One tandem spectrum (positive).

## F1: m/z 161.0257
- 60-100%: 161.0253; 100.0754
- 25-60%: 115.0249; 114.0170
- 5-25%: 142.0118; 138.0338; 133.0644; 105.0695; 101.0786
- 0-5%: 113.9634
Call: No confident formula. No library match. Observed at 0.5 min.

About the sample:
Species: Alternaria
Instrument: Q Exactive
Method: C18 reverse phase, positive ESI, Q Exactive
Time: 3 weeks
Extract: ethyl acetate
Material: fungal culture extract
Study: Chemical and Genetic Fungal Diversity
Accession: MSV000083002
